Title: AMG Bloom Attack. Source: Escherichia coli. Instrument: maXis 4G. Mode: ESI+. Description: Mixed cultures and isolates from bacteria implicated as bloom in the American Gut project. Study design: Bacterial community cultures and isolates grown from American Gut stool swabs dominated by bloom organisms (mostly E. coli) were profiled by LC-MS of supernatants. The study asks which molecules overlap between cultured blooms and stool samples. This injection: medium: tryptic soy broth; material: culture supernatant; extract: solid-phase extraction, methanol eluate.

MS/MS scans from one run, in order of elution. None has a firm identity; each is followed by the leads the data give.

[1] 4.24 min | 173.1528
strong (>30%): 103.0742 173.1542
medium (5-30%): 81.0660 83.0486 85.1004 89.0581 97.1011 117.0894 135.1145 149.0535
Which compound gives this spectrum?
Mass differences fit C4H8 to 117.0894. Formula candidates: C10H21O2+, score 0.62. If right, neutral C10H20O2, [M+H]+. Assuming C10H21O2+: peaks explained: 117.0894 C6H13O2+, 103.0742 C5H11O2+, 97.1011 C7H13+, 85.1004 C6H13+, 83.0486 C5H7O+.

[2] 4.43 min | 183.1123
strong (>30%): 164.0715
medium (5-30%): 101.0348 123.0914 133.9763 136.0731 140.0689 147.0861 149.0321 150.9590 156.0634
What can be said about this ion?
Tentative composition C9H15N2O2+.

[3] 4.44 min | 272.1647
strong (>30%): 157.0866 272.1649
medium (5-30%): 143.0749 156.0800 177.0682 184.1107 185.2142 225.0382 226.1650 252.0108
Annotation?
Low-mass fragments fit 156.0800 C11H10N+. Formula candidates: C17H22NO2+, score 0.23.

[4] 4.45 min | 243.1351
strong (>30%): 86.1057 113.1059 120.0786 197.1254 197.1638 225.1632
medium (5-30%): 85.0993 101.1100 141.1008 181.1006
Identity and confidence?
Tentative composition C11H19N2O4+. This spectrum alone may not be enough to confirm it. Much of the strong signal is not assigned to this ion.

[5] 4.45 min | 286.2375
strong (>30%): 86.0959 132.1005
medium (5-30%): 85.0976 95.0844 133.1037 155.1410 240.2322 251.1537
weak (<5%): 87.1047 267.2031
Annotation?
[M+H]+ of C16H31NO3; a weak lead is 2-(decanoylamino)hexanoic acid, CCCCCCCCCC(=O)NC(CCCC)C(=O)O or something close to it. Likely class: Carboxylic acids and derivatives.
Peak formulas, by exact mass: m/z 86.0959 C5H12N+ | m/z 95.0844 C7H11+ loss of C9H21NO3 | m/z 132.1005 C6H14NO2+ loss of C10H18O | m/z 155.1410 C10H19O+ loss of C6H13NO2 | m/z 240.2322 C15H30NO+ loss of CH2O2
Chance of each structure for C16H31NO3 [M+H]+: Leu-C10:0, CCCCCCCCCC(=O)NC(CC(C)C)C(=O)O: 0.30 | 2-(decanoylamino)hexanoic acid, CCCCCCCCCC(=O)NC(CCCC)C(=O)O: 0.04 | 2-(decanoylamino)-3-methylpentanoic acid, CCCCCCCCCC(=O)NC(C(=O)O)C(C)CC (in silico): 0.03 | not listed: 0.63

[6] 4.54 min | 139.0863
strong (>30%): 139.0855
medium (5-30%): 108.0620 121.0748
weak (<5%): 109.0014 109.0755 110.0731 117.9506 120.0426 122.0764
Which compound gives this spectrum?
Likely formula C7H10N2O ([M+H]+, ion C7H11N2O+). This scan alone may not settle the call.
Peak formulas, by exact mass: m/z 109.0755 C6H9N2+ loss of CH2O | m/z 121.0748 C7H9N2+ loss of H2O | m/z 139.0855 C7H11N2O+ precursor

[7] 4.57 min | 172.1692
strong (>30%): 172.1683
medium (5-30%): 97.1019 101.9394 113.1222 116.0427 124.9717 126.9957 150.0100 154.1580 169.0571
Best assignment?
Likely formula C10H21NO ([M+H]+, ion C10H22NO+).

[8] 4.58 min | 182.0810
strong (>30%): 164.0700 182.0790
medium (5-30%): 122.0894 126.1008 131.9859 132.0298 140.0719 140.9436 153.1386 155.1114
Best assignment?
Likely formula C9H11NO3 ([M+H]+, ion C9H12NO3+).
